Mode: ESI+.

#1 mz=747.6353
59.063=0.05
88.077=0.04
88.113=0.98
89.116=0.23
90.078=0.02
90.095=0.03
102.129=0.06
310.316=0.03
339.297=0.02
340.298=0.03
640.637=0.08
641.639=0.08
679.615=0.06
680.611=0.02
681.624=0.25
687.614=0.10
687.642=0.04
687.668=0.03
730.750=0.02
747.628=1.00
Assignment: Low-mass fragments fit 102.129 C6H16N+, 88.113 C5H14N+. Ranked ion formulas (unconfirmed): C42H88N2O6P+, score 0.16. RT = 9.2 min

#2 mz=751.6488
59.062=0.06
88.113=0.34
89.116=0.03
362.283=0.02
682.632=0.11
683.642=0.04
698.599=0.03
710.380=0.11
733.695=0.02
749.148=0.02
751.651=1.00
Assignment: Low-mass fragments fit 88.113 C5H14N+, 59.062 C2H7N2+. RT = 9.2 min

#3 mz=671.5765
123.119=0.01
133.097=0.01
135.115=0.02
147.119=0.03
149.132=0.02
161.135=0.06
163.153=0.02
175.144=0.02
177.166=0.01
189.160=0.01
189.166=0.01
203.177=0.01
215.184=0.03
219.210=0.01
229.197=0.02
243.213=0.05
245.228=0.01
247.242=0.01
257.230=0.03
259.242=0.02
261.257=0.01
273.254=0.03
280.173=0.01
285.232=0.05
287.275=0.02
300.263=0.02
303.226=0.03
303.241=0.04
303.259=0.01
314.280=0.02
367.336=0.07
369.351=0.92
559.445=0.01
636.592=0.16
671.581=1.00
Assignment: Fragments: 369.351 C27H45+, 367.336 C27H43+. Likely the lipid CE 20:5 (C47H74O2, [M+H]+). RT = 9.2 min

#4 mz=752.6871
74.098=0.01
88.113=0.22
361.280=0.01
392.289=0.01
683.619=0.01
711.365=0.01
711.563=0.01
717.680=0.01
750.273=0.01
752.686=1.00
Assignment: Low-mass fragments fit 88.113 C5H14N+. Ranked ion formulas (unconfirmed): C50H90NO3+, score 0.36. RT = 9.2 min

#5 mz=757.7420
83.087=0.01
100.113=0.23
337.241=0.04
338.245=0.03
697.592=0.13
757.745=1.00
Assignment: Low-mass fragments fit 100.113 C6H14N+, 83.087 C6H11+. RT = 9.3 min

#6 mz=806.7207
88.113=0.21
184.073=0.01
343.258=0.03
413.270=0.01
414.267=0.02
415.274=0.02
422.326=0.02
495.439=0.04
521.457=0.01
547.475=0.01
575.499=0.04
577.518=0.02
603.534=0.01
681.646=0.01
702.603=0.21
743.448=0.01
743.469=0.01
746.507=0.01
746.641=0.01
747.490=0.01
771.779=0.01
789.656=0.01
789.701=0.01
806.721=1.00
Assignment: Composition C50H96NO6+; not identified further. RT = 9.3 min

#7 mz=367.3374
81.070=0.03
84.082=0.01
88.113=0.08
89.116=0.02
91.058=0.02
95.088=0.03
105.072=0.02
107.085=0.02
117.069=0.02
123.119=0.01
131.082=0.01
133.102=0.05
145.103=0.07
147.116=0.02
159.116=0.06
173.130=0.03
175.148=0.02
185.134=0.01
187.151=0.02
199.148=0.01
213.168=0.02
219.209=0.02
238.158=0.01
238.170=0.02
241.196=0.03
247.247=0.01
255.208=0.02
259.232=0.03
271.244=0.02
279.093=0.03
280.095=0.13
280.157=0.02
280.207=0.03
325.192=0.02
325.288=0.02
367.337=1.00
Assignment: Low-mass fragments fit 145.103 C11H13+, 133.102 C10H13+, 88.113 C5H14N+. RT = 9.3 min

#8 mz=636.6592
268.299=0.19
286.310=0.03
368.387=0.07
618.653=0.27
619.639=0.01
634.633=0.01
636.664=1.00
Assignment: Mass differences fit H2O to 618.653. Peaks explained: 619.639 C42H83O2+, 618.653 C42H84NO+, 368.387 C24H50NO+, 286.310 C18H40NO+, 268.299 C18H38N+. [M+H]+ of C42H85NO2; a weak lead is N-[(2S,3R)-3-hydroxyoctadecan-2-yl]tetracosanamide, CCCCCCCCCCCCCCCCCCCCCCCC(=O)NC(C)C(O)CCCCCCCCCCCCCCC or something close to it. RT = 9.3 min.
Ranked candidates for C42H85NO2 [M+H]+: N-[(2S,3R)-3-hydroxyoctadecan-2-yl]tetracosanamide, CCCCCCCCCCCCCCCCCCCCCCCC(=O)NC(C)C(O)CCCCCCCCCCCCCCC, p=0.53; N-(1-hydroxyoctadecan-2-yl)tetracosanamide, CCCCCCCCCCCCCCCCCCCCCCCC(=O)NC(CO)CCCCCCCCCCCCCCCC, p=0.05; something else, p=0.42

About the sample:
Sample origin: Homo sapiens
This injection: clinical group: healthy control; method: reversed-phase LC-MS, positive mode, QTOF; treatment: peak exercise; material: plasma
Data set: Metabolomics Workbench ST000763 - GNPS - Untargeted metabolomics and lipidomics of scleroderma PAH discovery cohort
